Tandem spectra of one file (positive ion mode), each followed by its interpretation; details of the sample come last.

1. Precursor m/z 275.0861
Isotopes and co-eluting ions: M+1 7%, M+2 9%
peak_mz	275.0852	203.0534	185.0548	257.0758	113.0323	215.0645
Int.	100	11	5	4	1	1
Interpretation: Ion formula probably C8H16N2NaO7+. Confidence 0.84. It comes off at 0.4 min. Collision energy 30.
Assigned peaks: 113.0323 = C2H6N2NaO2+; 185.0548 = C5H10N2NaO4+ (C3H6O3 lost); 203.0534 = C6H12NaO6+ (C2H4N2O lost); 215.0645 = C6H12N2NaO5+ (C2H4O2 lost); 257.0758 = C8H14N2NaO6+ (H2O lost); 275.0852 = C8H16N2NaO7+ (precursor)
Candidates for C8H16N2O7 [M+Na]+, with the chance of each: Cycasin, C[N+]([O-])=NCOC1OC(CO)C(O)C(O)C1O (22%); none of these (78%)

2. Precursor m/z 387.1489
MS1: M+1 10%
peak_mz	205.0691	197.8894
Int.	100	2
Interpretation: [2M+Na]+ of C6H14O6; probably Mannitol, OCC(O)C(O)C(O)C(O)CO or a near isomer. This ion alone may not settle the call. Confidence 0.83. It comes off at 0.4 min. Collision energy 30.
Assigned peaks: 205.0691 = C6H14NaO6+

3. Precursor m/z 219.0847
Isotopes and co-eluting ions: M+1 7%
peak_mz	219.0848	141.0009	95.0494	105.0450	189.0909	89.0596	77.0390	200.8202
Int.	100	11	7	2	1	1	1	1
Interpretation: Ion formula C7H16NaO6+; adduct and structure open. This ion alone may not settle the call. It comes off at 0.4 min. Collision energy 30.

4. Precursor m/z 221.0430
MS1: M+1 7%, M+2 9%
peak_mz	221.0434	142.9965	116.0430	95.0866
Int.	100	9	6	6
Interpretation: Ion formula C6H14KO6+; adduct and structure open. This ion alone may not settle the call. It comes off at 0.4 min. Collision energy 30.

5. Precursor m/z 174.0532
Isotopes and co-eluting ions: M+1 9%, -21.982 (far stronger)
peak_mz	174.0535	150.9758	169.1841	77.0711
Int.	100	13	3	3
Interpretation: Ion formula C8H9NNaO2+; adduct and structure open. This ion alone may not settle the call. It comes off at 0.4 min. Collision energy 30.

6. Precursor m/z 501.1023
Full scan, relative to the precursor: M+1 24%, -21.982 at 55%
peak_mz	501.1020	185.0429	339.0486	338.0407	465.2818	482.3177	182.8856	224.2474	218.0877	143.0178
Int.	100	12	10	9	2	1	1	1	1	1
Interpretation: Tentatively Isorhamnetin-3-O-glucoside, COc1cc(-c2oc3cc(O)cc(O)c3c(=O)c2OC2OC(CO)C(O)C(O)C2O)ccc1O or a related isomer (C22H22O12, [M+Na]+). Class: Flavonoids. Confidence 0.64. It comes off at 0.4 min. Collision energy 30.
Assigned peaks: 185.0429 = C6H10NaO5+; 338.0407 = C16H11NaO7+•; 339.0486 = C16H12NaO7+; 501.1020 = C22H22NaO12+ (precursor)
Candidates for C22H22O12 [M+Na]+, with the chance of each: Isorhamnetin-3-O-glucoside, COc1cc(-c2oc3cc(O)cc(O)c3c(=O)c2OC2OC(CO)C(O)C(O)C2O)ccc1O (64%); Rhamnetin 3-galactoside, COc1cc(O)c2c(=O)c(OC3OC(CO)C(O)C(O)C3O)c(-c3ccc(O)c(O)c3)oc2c1 (20%); none of these (16%)

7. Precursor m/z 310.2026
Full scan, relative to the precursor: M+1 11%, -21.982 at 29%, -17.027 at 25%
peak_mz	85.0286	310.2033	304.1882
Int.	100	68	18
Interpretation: Ion formula C17H28NO4+; adduct and structure open. A better scan would help confirm this. Confidence 0.98. It comes off at 0.5 min. Collision energy 30.
Assigned peaks: 85.0286 = C4H5O2+; 310.2033 = C17H28NO4+ (precursor)

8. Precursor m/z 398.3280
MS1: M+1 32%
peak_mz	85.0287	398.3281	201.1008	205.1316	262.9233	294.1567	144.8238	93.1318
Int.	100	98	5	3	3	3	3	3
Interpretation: Ion formula probably C23H44NO4+. Confidence 0.79. It comes off at 1.2 min. Collision energy 30.
Assigned peaks: 85.0287 = C4H5O2+; 398.3281 = C23H44NO4+ (precursor)

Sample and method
Source: Homo sapiens
Acquired on: Thermo Q Exactive Plus Orbitrap
This injection: method: CSH, positive mode; time: time point 5; material: jejunum lumen supernatant; factor: Time point 5
Project: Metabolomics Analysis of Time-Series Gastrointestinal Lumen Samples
